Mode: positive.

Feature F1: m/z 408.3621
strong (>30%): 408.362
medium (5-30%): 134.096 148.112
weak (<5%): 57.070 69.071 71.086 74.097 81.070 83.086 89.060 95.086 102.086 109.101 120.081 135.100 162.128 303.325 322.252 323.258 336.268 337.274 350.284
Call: Formula candidates: C29H46N+ (score 0.50, explains 61%). If C29H46N+: main product ions: 336.268 C24H34N+, 162.128 C11H16N+, 148.112 C10H14N+, 134.096 C9H12N+, 120.081 C8H10N+, 109.101 C8H13+, 95.086 C7H11+, 83.086 C6H11+, 81.070 C6H9+, 74.097 C4H12N+, 71.086 C5H11+, 69.071 C5H9+, 57.070 C4H9+. Retention 11.5 min.

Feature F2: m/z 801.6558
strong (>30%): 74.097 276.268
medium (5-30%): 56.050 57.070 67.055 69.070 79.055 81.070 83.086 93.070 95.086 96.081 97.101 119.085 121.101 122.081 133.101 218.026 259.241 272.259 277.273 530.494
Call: Low-mass fragments fit 122.081 C4H12NO3+, 119.085 C9H11+, 97.101 C7H13+, 96.081 C6H10N+, 95.086 C7H11+, 93.070 C7H9+, 83.086 C6H11+, 79.055 C6H7+. Retention 11.5 min.

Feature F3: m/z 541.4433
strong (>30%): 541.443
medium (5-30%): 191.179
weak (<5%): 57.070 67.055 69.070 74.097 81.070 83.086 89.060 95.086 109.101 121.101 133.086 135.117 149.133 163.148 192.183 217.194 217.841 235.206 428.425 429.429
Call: Likely formula C30H62O6 ([M+Na]+, ion C30H62NaO6+). Another ion of the same compound would help confirm this. Confidence 0.86. Retention 11.5 min.
Peak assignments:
- m/z 57.070 C4H9+
- m/z 67.055 C5H7+
- m/z 69.070 C5H9+
- m/z 81.070 C6H9+
- m/z 83.086 C6H11+
- m/z 95.086 C7H11+
- m/z 109.101 C8H13+
- m/z 149.133 C11H17+
- m/z 163.148 C12H19+
- m/z 191.179 C14H23+
- m/z 217.194 C16H25+
- m/z 235.206 C16H27O+
- m/z 541.443 C30H62NaO6+ precursor

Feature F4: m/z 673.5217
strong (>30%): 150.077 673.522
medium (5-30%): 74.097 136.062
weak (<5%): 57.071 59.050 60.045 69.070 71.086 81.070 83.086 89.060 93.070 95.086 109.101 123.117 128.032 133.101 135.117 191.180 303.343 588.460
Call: The ion is C36H74NaO9+. Another ion of the same compound would help confirm this. Some main peaks are unassigned, so the spectrum may be mixed. Retention 11.5 min.

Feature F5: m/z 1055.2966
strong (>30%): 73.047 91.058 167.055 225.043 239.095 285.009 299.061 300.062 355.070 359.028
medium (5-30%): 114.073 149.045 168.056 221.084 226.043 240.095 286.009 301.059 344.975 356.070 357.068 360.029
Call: Reads as siloxane background ion. Confidence 0.95. Retention 11.5 min.

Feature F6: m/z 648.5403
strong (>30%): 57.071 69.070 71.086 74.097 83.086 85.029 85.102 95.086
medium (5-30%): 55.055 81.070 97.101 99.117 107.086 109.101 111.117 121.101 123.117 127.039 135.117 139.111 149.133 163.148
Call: Low-mass fragments fit 149.133 C11H17+, 127.039 C6H7O3+, 111.117 C8H15+, 109.101 C8H13+, 107.086 C8H11+, 99.117 C7H15+, 97.101 C7H13+, 95.086 C7H11+, 85.102 C6H13+, 85.029 C4H5O2+, 81.070 C6H9+. Retention 11.5 min.

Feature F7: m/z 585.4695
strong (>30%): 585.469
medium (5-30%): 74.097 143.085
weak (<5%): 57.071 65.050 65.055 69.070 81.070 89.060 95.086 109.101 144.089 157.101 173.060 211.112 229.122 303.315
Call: Ion formula probably C32H66NaO7+. Another ion of the same compound would help confirm this. Retention 11.5 min.

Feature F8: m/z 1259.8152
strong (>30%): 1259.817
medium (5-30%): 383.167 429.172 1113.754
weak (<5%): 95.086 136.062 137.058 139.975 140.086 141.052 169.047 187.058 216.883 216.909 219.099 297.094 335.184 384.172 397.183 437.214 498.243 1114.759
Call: Low-mass fragments fit 136.062 C5H6N5+, 95.086 C7H11+. Commonly read as 136.062 (protonated adenine), though other structures fit. Retention 11.5 min.

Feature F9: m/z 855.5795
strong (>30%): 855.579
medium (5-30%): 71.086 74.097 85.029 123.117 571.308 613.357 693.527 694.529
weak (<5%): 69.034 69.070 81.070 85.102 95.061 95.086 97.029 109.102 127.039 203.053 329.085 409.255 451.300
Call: Neutral losses: C6H10O5 to 693.527. Low-mass fragments fit 127.039 C6H7O3+, 109.102 C8H13+, 97.029 C5H5O2+, 95.086 C7H11+, 85.029 C4H5O2+, 74.097 C4H12N+, 69.034 C4H5O+. Retention 11.5 min.

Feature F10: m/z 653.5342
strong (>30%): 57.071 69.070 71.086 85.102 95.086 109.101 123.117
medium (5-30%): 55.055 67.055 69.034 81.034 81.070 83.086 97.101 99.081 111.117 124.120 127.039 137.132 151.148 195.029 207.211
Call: Ion formula probably C39H73O7+. Confidence 0.60. Retention 11.5 min.
Peak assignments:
- m/z 55.055 C4H7+
- m/z 57.071 C4H9+
- m/z 67.055 C5H7+
- m/z 69.034 C4H5O+
- m/z 69.070 C5H9+
- m/z 71.086 C5H11+
- m/z 81.034 C5H5O+
- m/z 81.070 C6H9+
- m/z 83.086 C6H11+
- m/z 85.102 C6H13+
- m/z 95.086 C7H11+
- m/z 97.101 C7H13+
- m/z 99.081 C6H11O+
- m/z 109.101 C8H13+
- m/z 111.117 C8H15+
- m/z 127.039 C6H7O3+
- m/z 137.132 C10H17+
- m/z 151.148 C11H19+
- m/z 195.029 C9H7O5+
- m/z 207.211 C15H27+

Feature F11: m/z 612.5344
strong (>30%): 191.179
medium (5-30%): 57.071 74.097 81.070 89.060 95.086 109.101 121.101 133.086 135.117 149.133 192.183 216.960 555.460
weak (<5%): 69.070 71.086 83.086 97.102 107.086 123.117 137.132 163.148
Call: Formula candidates: C40H70NO3+ (score 0.74, explains 71%). If C40H70NO3+: fragments: 191.179 C14H23+, 163.148 C12H19+, 149.133 C11H17+, 137.132 C10H17+, 109.101 C8H13+, 95.086 C7H11+, 83.086 C6H11+, 81.070 C6H9+, 74.097 C4H12N+, 69.070 C5H9+, 57.071 C4H9+. Retention 11.5 min.

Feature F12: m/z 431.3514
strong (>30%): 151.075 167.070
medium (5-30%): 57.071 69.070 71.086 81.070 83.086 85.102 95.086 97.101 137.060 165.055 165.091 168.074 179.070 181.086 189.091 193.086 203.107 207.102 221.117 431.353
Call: Likely formula C28H46O3 ([M+H]+, ion C28H47O3+). Class: Prenol lipids. Confidence 0.75. Retention 11.5 min.
Possible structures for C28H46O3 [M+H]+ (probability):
- CC(=CCC1=C(O)C(C)=C(C)C(=O)C1=O)CCCC(C)CCCC(C)CCCC(C)C 0.25
- CC1=C(C)C2=C(CCC(C)(CCCC(C)CCCC(C)CCCC(C)C)O2)C(=O)C1=O 0.19
- 2-hexadecyl-2,7,8-trimethyl-3,4-dihydrochromene-5,6-dione, CCCCCCCCCCCCCCCCC1(C)CCC2=C(O1)C(C)=C(C)C(=O)C2=O 0.03
- none of these 0.53
Peak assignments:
- m/z 57.071 C4H9+
- m/z 69.070 C5H9+
- m/z 71.086 C5H11+
- m/z 81.070 C6H9+
- m/z 83.086 C6H11+
- m/z 85.102 C6H13+
- m/z 95.086 C7H11+
- m/z 97.101 C7H13+
- m/z 137.060 C8H9O2+
- m/z 151.075 C9H11O2+
- m/z 165.055 C9H9O3+
- m/z 165.091 C10H13O2+
- m/z 167.070 C9H11O3+
- m/z 179.070 C10H11O3+
- m/z 181.086 C10H13O3+
- m/z 189.091 C12H13O2+
- m/z 193.086 C11H13O3+
- m/z 203.107 C13H15O2+
- m/z 207.102 C12H15O3+
- m/z 221.117 C13H17O3+
- m/z 431.353 C28H47O3+ precursor

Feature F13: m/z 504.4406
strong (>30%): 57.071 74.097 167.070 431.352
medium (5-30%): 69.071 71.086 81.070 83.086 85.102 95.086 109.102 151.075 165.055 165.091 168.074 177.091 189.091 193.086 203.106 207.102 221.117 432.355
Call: Ion formula probably C32H58NO3+. Confidence 0.81. Retention 11.6 min.
Peak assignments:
- m/z 57.071 C4H9+
- m/z 69.071 C5H9+
- m/z 71.086 C5H11+
- m/z 74.097 C4H12N+
- m/z 81.070 C6H9+
- m/z 83.086 C6H11+
- m/z 85.102 C6H13+
- m/z 95.086 C7H11+
- m/z 109.102 C8H13+
- m/z 151.075 C9H11O2+
- m/z 165.055 C9H9O3+
- m/z 165.091 C10H13O2+
- m/z 167.070 C9H11O3+
- m/z 177.091 C11H13O2+
- m/z 189.091 C12H13O2+
- m/z 193.086 C11H13O3+
- m/z 203.106 C13H15O2+
- m/z 207.102 C12H15O3+
- m/z 221.117 C13H17O3+
- m/z 431.352 C28H47O3+ loss of C4H11N

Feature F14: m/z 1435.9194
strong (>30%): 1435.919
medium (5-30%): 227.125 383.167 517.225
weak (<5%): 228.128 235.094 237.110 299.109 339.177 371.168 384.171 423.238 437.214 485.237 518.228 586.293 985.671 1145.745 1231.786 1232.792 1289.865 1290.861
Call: Neutral losses: C6H10O4 to 1289.865. Retention 11.6 min.

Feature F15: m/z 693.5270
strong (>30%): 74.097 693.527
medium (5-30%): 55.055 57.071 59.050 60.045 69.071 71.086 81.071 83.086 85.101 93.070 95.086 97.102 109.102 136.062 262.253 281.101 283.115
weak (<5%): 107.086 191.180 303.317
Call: Low-mass fragments fit 136.062 C5H6N5+, 109.102 C8H13+, 97.102 C7H13+, 95.086 C7H11+, 85.101 C6H13+. Commonly read as 136.062 (protonated adenine), though other structures fit. Retention 11.6 min.

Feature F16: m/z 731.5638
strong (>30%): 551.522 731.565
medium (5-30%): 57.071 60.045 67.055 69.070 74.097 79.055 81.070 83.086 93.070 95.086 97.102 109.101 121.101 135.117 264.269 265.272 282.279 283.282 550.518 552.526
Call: Low-mass fragments fit 109.101 C8H13+, 97.102 C7H13+, 95.086 C7H11+, 93.070 C7H9+, 83.086 C6H11+, 81.070 C6H9+, 79.055 C6H7+, 74.097 C4H12N+. Retention 11.6 min.

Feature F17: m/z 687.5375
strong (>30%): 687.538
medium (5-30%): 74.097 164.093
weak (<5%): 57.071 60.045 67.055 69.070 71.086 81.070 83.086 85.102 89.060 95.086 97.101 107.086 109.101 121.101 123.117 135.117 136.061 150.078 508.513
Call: Likely formula C37H76O9 ([M+Na]+, ion C37H76NaO9+). Class: Organooxygen compounds. Another ion of the same compound would help confirm this. Confidence 0.87. Retention 11.6 min.
Peak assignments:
- m/z 57.071 C4H9+
- m/z 67.055 C5H7+
- m/z 69.070 C5H9+
- m/z 71.086 C5H11+
- m/z 81.070 C6H9+
- m/z 83.086 C6H11+
- m/z 85.102 C6H13+
- m/z 95.086 C7H11+
- m/z 97.101 C7H13+
- m/z 107.086 C8H11+
- m/z 109.101 C8H13+
- m/z 687.538 C37H76NaO9+ precursor

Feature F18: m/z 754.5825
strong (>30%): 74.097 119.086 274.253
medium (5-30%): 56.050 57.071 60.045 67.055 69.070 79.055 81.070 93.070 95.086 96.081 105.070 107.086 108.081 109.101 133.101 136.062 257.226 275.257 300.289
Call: Likely formula C43H79NO9 ([M+H]+, ion C43H80NO9+). A better scan would help confirm this. Confidence 0.83. Retention 11.6 min.
Peak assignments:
- m/z 56.050 C3H6N+
- m/z 57.071 C4H9+
- m/z 60.045 C2H6NO+
- m/z 67.055 C5H7+
- m/z 69.070 C5H9+
- m/z 74.097 C4H12N+
- m/z 79.055 C6H7+
- m/z 81.070 C6H9+
- m/z 93.070 C7H9+
- m/z 95.086 C7H11+
- m/z 96.081 C6H10N+
- m/z 105.070 C8H9+
- m/z 107.086 C8H11+
- m/z 108.081 C7H10N+
- m/z 109.101 C8H13+
- m/z 119.086 C9H11+
- m/z 257.226 C19H29+
- m/z 274.253 C19H32N+
- m/z 300.289 C18H38NO2+

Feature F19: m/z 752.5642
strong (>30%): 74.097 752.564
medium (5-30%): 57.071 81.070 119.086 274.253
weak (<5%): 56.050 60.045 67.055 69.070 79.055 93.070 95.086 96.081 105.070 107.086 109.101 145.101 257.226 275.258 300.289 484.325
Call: Likely the lipid HexCer 35:1;O3 (C41H79NO9, [M+Na]+). Another ion of the same compound would help confirm this. Confidence 0.84. Retention 11.6 min.
Peak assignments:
- m/z 56.050 C3H6N+
- m/z 57.071 C4H9+
- m/z 60.045 C2H6NO+
- m/z 67.055 C5H7+
- m/z 69.070 C5H9+
- m/z 74.097 C4H12N+
- m/z 79.055 C6H7+
- m/z 81.070 C6H9+
- m/z 93.070 C7H9+
- m/z 95.086 C7H11+
- m/z 96.081 C6H10N+
- m/z 105.070 C8H9+
- m/z 107.086 C8H11+
- m/z 109.101 C8H13+
- m/z 119.086 C9H11+
- m/z 257.226 C19H29+
- m/z 274.253 C19H32N+
- m/z 300.289 C18H38NO2+
- m/z 484.325 C24H47NNaO7+
- m/z 752.564 C41H79NNaO9+ precursor

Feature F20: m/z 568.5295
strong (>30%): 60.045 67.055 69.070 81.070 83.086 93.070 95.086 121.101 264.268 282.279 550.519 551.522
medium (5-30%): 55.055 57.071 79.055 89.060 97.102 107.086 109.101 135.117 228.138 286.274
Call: Likely the lipid Cer 35:1;O3 (C35H69NO4, [M+H]+). Confidence 0.77. Retention 11.6 min.
Peak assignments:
- m/z 55.055 C4H7+
- m/z 57.071 C4H9+
- m/z 60.045 C2H6NO+
- m/z 67.055 C5H7+
- m/z 69.070 C5H9+
- m/z 79.055 C6H7+
- m/z 81.070 C6H9+
- m/z 83.086 C6H11+
- m/z 93.070 C7H9+
- m/z 95.086 C7H11+
- m/z 97.102 C7H13+
- m/z 107.086 C8H11+
- m/z 109.101 C8H13+
- m/z 264.268 C18H34N+
- m/z 282.279 C18H36NO+
- m/z 286.274 C17H36NO2+
- m/z 550.519 C35H68NO3+ loss of H2O

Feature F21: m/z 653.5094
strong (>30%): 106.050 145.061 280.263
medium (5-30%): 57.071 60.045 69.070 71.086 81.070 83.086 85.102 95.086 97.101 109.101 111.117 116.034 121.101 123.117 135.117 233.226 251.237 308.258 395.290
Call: [M+H]+ of C37H68N2O7; a weak lead is CCCCCC=CCCCCCCCC(=O)OC(CCCCCCCC)CCCCCCCC(=O)NCC(=O)NC(CO)C(=O)O or something close to it. Class: Carboxylic acids and derivatives. Confidence 0.52. Retention 11.6 min.
Possible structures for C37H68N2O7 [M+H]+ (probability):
- CC(C)CCCCCCCC=CCCC(=O)OC(CCCCCCCCCCCC(C)C)CC(=O)NCC(=O)NC(CO)C(=O)O 0.30
- CCCCCC=CCCCCCCCC(=O)OC(CCCCCCCC)CCCCCCCC(=O)NCC(=O)NC(CO)C(=O)O 0.08
- none of these 0.62
Peak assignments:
- m/z 57.071 C4H9+
- m/z 60.045 C2H6NO+
- m/z 69.070 C5H9+
- m/z 71.086 C5H11+
- m/z 81.070 C6H9+
- m/z 83.086 C6H11+
- m/z 85.102 C6H13+
- m/z 95.086 C7H11+
- m/z 97.101 C7H13+
- m/z 106.050 C3H8NO3+
- m/z 109.101 C8H13+
- m/z 111.117 C8H15+
- m/z 116.034 C4H6NO3+
- m/z 145.061 C5H9N2O3+
- m/z 233.226 C17H29+
- m/z 251.237 C17H31O+
- m/z 280.263 C18H34NO+
- m/z 308.258 C19H34NO2+
- m/z 395.290 C22H39N2O4+

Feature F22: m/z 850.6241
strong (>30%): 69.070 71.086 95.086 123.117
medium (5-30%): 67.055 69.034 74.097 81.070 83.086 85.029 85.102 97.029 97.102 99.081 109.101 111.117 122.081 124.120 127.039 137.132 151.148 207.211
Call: Low-mass fragments fit 151.148 C11H19+, 137.132 C10H17+, 127.039 C6H7O3+, 122.081 C4H12NO3+, 111.117 C8H15+, 109.101 C8H13+, 99.081 C6H11O+, 97.102 C7H13+, 97.029 C5H5O2+, 95.086 C7H11+, 85.102 C6H13+, 85.029 C4H5O2+, 83.086 C6H11+. Retention 11.6 min.

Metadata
Source given for the study: environmental samples
Mass spectrometer: Q Exactive HF
Preparation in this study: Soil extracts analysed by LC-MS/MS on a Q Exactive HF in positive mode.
Method: positive mode LC-MS/MS, Q Exactive HF
Material: forest soil
Setting: forest
Dataset: Tuebingen Forest Soil Meta-Metabolome
Keywords: Soil, Meta-Metabolome
Repository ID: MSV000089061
